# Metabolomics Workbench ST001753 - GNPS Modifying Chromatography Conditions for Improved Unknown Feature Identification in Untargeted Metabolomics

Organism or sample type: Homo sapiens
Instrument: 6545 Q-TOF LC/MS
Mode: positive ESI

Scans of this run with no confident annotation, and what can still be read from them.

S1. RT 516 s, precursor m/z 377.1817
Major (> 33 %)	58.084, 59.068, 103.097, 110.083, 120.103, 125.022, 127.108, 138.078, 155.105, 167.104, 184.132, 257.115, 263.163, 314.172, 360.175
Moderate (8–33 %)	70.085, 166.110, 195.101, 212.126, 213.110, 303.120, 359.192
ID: By mass alone: 103.097 C3H11N4+. No confident formula. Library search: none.

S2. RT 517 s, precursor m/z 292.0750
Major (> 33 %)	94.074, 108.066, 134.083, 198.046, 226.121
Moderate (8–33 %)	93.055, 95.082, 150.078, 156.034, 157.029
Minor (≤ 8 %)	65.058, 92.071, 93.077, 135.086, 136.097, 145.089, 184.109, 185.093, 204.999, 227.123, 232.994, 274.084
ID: By mass alone: 108.066 C3H10NO3+. No confident formula. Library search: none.

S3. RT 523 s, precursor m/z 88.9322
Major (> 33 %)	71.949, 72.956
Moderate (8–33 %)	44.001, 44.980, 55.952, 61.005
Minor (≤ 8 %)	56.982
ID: Reads as inorganic or metal-containing ion.

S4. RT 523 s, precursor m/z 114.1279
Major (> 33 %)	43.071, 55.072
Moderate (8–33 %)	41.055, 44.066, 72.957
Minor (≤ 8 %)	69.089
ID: Ion formula probably C7H16N+. Some main peaks are unassigned, so the spectrum may be mixed.

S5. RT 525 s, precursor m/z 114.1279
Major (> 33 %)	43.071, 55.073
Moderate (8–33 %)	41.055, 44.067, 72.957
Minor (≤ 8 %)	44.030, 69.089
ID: Ion formula probably C7H16N+. Some main peaks are unassigned, so the spectrum may be mixed.

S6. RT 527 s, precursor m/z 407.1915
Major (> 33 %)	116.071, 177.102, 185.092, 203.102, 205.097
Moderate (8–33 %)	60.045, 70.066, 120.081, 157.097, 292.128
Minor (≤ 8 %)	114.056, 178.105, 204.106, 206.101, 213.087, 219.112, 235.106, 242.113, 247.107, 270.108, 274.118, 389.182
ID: By mass alone: 120.081 C8H10N+, 116.071 C5H10NO2+, 70.066 C4H8N+, 60.045 C2H6NO+. Possible markers: 120.081 (phenylalanine immonium), 70.066 (proline immonium). Tentative formulas, best first: C19H27N4O6+ (score 0.20, explains 95%). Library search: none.

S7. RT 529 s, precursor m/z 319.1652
Major (> 33 %)	85.029 [C4H5O2+], 130.065 [C9H8N+], 319.164 [C17H23N2O4+ (precursor)]
Moderate (8–33 %)	60.081 [C3H10N+], 176.070 [C10H10NO2+], 260.092 [C14H14NO4+ (loss of C3H9N)]
Minor (≤ 8 %)	131.067, 144.101 [C7H14NO2+]
ID: [M+H]+ of C17H22N2O4; best candidate, uncertain: C[N+](C)(C)CC(CC(=O)[O-])OC(=O)Cc1c[nH]c2ccccc12.
Candidates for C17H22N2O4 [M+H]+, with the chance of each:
- C[N+](C)(C)CC(CC(=O)[O-])OC(=O)Cc1c[nH]c2ccccc12 0.63
- other 0.37

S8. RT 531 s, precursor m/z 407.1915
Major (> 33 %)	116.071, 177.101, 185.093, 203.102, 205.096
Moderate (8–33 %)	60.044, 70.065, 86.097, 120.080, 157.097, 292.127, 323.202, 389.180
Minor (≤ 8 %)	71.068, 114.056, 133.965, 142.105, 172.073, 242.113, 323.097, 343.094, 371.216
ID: By mass alone: 120.080 C8H10N+, 116.071 C5H10NO2+, 114.056 C5H8NO2+, 86.097 C5H12N+, 70.065 C4H8N+, 60.044 C2H6NO+. Possible markers: 120.080 (phenylalanine immonium), 70.065 (proline immonium). Tentative formulas, best first: C19H27N4O6+ (score 0.18, explains 85%). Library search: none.

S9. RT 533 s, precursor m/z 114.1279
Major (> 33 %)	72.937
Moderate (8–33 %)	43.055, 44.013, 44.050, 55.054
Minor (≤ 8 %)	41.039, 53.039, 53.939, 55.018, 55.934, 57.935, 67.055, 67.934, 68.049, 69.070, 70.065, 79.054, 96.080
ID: C7H16N+; most likely C7H15N as [M+H]+. No structure assigned. Some main peaks are unassigned, so the spectrum may be mixed.

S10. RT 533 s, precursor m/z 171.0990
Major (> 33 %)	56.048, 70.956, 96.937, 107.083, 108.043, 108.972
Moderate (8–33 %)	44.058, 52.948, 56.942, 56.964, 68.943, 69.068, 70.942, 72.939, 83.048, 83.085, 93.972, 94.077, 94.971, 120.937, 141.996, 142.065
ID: Precursor loses CH2O2 + H2O to 107.083. By mass alone: 83.085 C6H11+. No confident formula. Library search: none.

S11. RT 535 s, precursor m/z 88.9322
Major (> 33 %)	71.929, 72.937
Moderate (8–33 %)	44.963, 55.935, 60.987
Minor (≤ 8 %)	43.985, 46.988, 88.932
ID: Reads as inorganic or metal-containing ion.

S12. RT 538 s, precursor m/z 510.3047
Major (> 33 %)	251.150, 510.303 [C23H40N7O6+ (precursor)]
Moderate (8–33 %)	110.071 [C5H8N3+], 223.155, 308.171 [C14H22N5O3+], 421.255 [C20H33N6O4+ (loss of C3H7NO2)]
Minor (≤ 8 %)	86.096 [C5H12N+], 138.066, 171.112, 178.133, 203.138, 252.152, 284.195, 290.160, 373.243 [C17H33N4O5+], 393.260 [C19H33N6O3+], 422.258, 492.291 [C23H38N7O5+ (loss of H2O)]
ID: [M+H]+ of C23H39N7O6; a weak lead is CC(C)CC(NC(=O)CNC(=O)C(CC(C)C)NC(=O)C(N)Cc1cnc[nH]1)C(=O)NC(C)C(=O)O or something close to it. Class: Polypeptides.
Candidates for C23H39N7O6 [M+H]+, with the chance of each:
- CC(C)CC(NC(=O)CNC(=O)C(CC(C)C)NC(=O)C(N)Cc1cnc[nH]1)C(=O)NC(C)C(=O)O 0.22
- CCC(C)C(NC(=O)C(N)Cc1cnc[nH]1)C(=O)NCC(=O)NC(CC(C)C)C(=O)NC(C)C(=O)O (in silico) 0.03
- other 0.75

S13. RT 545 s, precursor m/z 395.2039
Major (> 33 %)	225.097 [C9H13N4O3+]
Moderate (8–33 %)	110.071 [C5H8N3+], 138.066 [C6H8N3O+], 166.060 [C7H8N3O2+], 197.102 [C8H13N4O2+], 208.070, 219.062 [C8H7N6O2+], 336.165 [C15H22N5O4+ (loss of C2H5NO)], 338.180 [C15H24N5O4+ (loss of C2H3NO)]
Minor (≤ 8 %)	86.096 [C5H12N+], 152.081, 167.093 [C7H11N4O+], 179.092, 195.086 [C8H11N4O2+], 207.086, 226.101, 251.149, 261.133 [C13H17N4O2+], 290.159 [C14H20N5O2+], 308.173, 337.169, 395.200 [C17H27N6O5+ (precursor)]
ID: C17H27N6O5+; most likely C17H26N6O5 as [M+H]+. No structure assigned.

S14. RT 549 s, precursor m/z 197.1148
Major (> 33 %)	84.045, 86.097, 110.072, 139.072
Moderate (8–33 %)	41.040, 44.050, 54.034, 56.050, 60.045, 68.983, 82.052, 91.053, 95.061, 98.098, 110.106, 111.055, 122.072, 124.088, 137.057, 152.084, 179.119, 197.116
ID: By mass alone: 86.097 C5H12N+, 60.045 C2H6NO+, 44.050 C2H6N+. Possible markers: 86.097 (leucine or isoleucine immonium). No confident formula. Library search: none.

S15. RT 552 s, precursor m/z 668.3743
Major (> 33 %)	668.373 [C29H50N9O9+ (precursor)]
Moderate (8–33 %)	579.324 [C26H43N8O7+ (loss of C3H7NO2)]
Minor (≤ 8 %)	110.071 [C5H8N3+], 251.150, 260.114, 278.124, 296.134, 373.243 [C17H33N4O5+], 381.223, 409.218, 410.222, 466.239 [C20H32N7O6+], 510.302, 551.329 [C25H43N8O6+], 561.313 [C26H41N8O6+], 580.327, 650.360 [C29H48N9O8+ (loss of H2O)]
ID: C29H50N9O9+; most likely C29H49N9O9 as [M+H]+. No structure assigned.

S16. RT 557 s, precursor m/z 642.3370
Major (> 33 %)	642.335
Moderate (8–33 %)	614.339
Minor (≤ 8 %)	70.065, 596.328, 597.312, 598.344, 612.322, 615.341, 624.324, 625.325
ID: Precursor loses H2O to 624.324, CO to 614.339, CH2O to 612.322. By mass alone: 70.065 C4H8N+. Tentative formulas, best first: C28H52NO15+ (score 0.43, explains 82%); C46H44NO2+ (score 0.29, explains 82%). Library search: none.

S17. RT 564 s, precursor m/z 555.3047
Major (> 33 %)	527.308 [C26H39N8O4+ (loss of CO)], 555.302 [C27H39N8O5+ (precursor)]
Moderate (8–33 %)	408.231, 528.312
Minor (≤ 8 %)	112.086, 120.081 [C8H10N+], 136.070, 147.113, 157.106, 214.081, 253.076, 281.084, 283.139 [C12H19N4O4+], 284.145 [C10H18N7O3+], 300.045, 311.131 [C11H17N7O4+•], 353.078, 377.159, 399.202 [C21H27N4O4+], 468.256, 509.300, 528.255
ID: C27H39N8O5+; most likely C27H38N8O5 as [M+H]+. No structure assigned. Class: Carboxylic acids and derivatives. A better scan would help confirm this.
Candidates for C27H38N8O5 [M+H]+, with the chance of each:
- N=C(N)NCCCC1NC(=O)C(Cc2ccccc2)NC(=O)CNC(=O)C2CCCN2C(=O)C2CCCN2C1=O (in silico) 0.06
- N=C(N)NCCCC1NC(=O)C2CCCN2C(=O)C(Cc2ccccc2)NC(=O)CNC(=O)C2CCCN2C1=O (in silico) 0.04
- other 0.90

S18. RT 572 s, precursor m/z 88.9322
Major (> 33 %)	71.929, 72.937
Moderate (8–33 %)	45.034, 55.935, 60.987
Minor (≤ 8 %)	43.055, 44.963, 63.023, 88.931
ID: Reads as inorganic or metal-containing ion.

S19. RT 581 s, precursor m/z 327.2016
Major (> 33 %)	45.034 [C2H5O+], 89.060 [C4H9O2+]
Moderate (8–33 %)	133.085 [C6H13O3+]
Minor (≤ 8 %)	87.044, 177.111
ID: [M+H]+ of C14H30O8; probably heptaethylene glycol, OCCOCCOCCOCCOCCOCCOCCO or a near isomer.
Candidates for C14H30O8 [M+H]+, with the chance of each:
- heptaethylene glycol, OCCOCCOCCOCCOCCOCCOCCO 0.46
- other 0.54

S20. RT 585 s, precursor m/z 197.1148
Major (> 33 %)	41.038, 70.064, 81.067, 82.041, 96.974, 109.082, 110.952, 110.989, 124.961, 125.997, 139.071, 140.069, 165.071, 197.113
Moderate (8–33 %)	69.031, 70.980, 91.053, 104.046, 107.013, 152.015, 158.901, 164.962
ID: By mass alone: 41.038 C3H5+. No confident formula. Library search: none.

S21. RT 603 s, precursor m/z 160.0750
Major (> 33 %)	118.065 [C8H8N+ (loss of C2H2O)], 130.065 [C9H8N+ (loss of CH2O)], 132.080 [C9H10N+ (loss of CO)]
Moderate (8–33 %)	91.054 [C7H7+ (loss of C3H3NO)], 115.054 [C9H7+ (loss of CH3NO)], 117.057 [C8H7N+•], 131.073 [C9H9N+•], 160.076 [C10H10NO+ (precursor)]
Minor (≤ 8 %)	51.940, 96.937, 105.070 [C8H9+ (loss of C2HNO)], 142.066, 144.044, 145.050
ID: [M+H]+ of C10H9NO; probably Indole-3-acetaldehyde, O=CCc1c[nH]c2ccccc12 or a near isomer.
Candidates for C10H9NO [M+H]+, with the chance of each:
- Indole-3-acetaldehyde, O=CCc1c[nH]c2ccccc12 0.38
- other 0.62

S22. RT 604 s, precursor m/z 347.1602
Major (> 33 %)	273.122 [C15H17N2O3+ (loss of C3H6O2)], 287.102 [C15H15N2O4+ (loss of C3H8O)], 301.118 [C16H17N2O4+ (loss of C2H6O)], 315.133 [C17H19N2O4+ (loss of CH4O)], 347.157 [C18H23N2O5+ (precursor)]
Moderate (8–33 %)	138.054 [C7H8NO2+], 164.070 [C9H10NO2+], 166.049 [C8H8NO3+], 182.081 [C9H12NO3+], 226.085 [C14H12NO2+], 240.102 [C15H14NO2+], 241.096 [C14H13N2O2+], 255.112 [C15H15N2O2+ (loss of C3H8O3)], 268.096 [C16H14NO3+ (loss of C2H9NO2)], 269.091 [C15H13N2O3+ (loss of C3H10O2)], 274.108 [C15H16NO4+ (loss of C3H7NO)], 284.091 [C16H14NO4+ (loss of C2H9NO)], 286.107 [C16H16NO4+ (loss of C2H7NO)], 287.137 [C16H19N2O3+ (loss of C2H4O2)], 311.103, 319.129 [C16H19N2O5+ (loss of C2H4)], 329.148 [C18H21N2O4+ (loss of H2O)]
ID: C18H23N2O5+; most likely C18H22N2O5 as [M+H]+. No structure assigned.
